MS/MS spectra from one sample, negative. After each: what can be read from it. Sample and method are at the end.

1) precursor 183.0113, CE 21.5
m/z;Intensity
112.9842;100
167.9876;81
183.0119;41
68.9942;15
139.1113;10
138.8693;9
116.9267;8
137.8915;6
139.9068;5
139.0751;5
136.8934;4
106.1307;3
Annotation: Reads as inorganic or metal-containing ion. The spectrum may be mixed. tR 1.9 min.

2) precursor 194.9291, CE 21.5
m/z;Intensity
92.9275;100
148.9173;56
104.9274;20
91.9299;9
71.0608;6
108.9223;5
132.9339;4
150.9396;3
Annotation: Reads as inorganic or metal-containing ion. The spectrum may be mixed. tR 2.4 min.

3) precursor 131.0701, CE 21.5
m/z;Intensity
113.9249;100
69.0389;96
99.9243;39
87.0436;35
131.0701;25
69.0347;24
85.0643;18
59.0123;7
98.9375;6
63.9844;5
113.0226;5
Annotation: No annotation. The spectrum may be mixed. tR 3.6 min.

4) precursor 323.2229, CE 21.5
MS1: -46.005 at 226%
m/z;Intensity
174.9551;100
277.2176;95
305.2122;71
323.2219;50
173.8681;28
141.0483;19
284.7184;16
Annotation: Composition C19H31O4-; not identified further. tR 4.4 min.
Peak assignments: 323.2219 precursor; 305.2122 C19H29O3-; 277.2176 C18H29O2-

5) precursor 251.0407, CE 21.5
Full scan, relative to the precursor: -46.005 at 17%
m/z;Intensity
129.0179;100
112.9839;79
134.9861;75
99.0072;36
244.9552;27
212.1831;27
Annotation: Best ion formula, uncertain: C8H11O9-. A better scan would help confirm this. Some main peaks are unassigned, so the spectrum may be mixed. tR 5.3 min.

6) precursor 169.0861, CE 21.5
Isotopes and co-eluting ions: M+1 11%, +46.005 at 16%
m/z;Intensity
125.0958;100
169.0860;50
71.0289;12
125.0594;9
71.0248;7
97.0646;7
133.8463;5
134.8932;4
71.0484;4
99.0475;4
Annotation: Mass differences fit CO2 to 125.0958. tR 5.8 min.

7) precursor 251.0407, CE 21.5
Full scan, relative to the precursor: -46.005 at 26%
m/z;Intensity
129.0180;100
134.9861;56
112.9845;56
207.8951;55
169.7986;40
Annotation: Best ion formula, uncertain: C8H11O9-. tR 6.0 min.

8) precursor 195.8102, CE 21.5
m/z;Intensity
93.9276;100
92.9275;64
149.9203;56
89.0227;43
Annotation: Reads as inorganic or metal-containing ion. The spectrum may be mixed. tR 6.5 min.

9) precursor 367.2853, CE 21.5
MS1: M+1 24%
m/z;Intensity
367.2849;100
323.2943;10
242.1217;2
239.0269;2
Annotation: C22H39O4-; most likely C22H40O4 as [M-H]-. No structure assigned. tR 6.9 min.

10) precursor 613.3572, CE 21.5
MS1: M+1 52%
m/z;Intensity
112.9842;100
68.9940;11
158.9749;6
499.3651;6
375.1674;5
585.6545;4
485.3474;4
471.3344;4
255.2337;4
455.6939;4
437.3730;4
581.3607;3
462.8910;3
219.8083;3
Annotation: Composition C30H52F3O9-; not identified further. This ion alone may not settle the call. tR 7.1 min.

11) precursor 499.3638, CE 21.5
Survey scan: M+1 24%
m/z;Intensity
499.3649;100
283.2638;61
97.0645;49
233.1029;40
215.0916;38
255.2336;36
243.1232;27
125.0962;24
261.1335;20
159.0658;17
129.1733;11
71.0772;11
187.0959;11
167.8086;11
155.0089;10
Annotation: Candidate ion formulas, none certain: C22H52N4O6P- (score 0.41, explains 72%). tR 8.1 min.

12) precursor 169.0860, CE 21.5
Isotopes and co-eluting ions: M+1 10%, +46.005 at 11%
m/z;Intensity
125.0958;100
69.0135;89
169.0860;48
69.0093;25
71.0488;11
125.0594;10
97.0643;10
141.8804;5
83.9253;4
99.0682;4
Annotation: Mass differences fit CO2 to 125.0958. tR 9.1 min.

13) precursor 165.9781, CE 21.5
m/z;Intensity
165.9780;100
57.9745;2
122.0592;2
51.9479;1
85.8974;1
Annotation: Reads as inorganic or metal-containing ion. tR 10.0 min.

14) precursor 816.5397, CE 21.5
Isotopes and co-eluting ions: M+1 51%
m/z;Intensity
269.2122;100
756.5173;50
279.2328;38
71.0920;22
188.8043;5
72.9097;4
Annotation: A weak lead: PC 34:3;O, C42H78NO9P, [M+HCOO]-. tR 10.8 min.
Peak assignments: 756.5173 C41H75NO9P-; 279.2328 C18H31O2-; 269.2122 C16H29O3-

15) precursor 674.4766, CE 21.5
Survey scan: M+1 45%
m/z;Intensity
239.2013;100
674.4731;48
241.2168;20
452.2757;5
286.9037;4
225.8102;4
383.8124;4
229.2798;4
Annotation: C36H69NO8P-; most likely C36H70NO8P as [M-H]-. No structure assigned. Likely class: Glycerophospholipids. tR 12.1 min.
Peak assignments: 674.4731 precursor; 241.2168 C15H29O2-; 239.2013 C15H27O2-

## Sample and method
Organism or sample type: Solanum lycopersicum
Acquired on: Thermo Q Exactive Plus Orbitrap
Study design: Lipidome of tomato roots under hypoxia (48 h waterlogging) compared with control plants, analysed by reversed-phase LC-MS/MS. Nine biological replicates per condition, each injected as technical replicates in two polarity runs.
Preparation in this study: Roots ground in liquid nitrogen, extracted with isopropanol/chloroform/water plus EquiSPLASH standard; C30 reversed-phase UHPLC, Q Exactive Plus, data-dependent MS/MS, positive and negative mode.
Method: C30 reversed phase, negative mode
Material: roots
Strain: Moneymaker
Extract: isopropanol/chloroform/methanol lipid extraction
Treatment: hypoxia (48 h waterlogging)
Project: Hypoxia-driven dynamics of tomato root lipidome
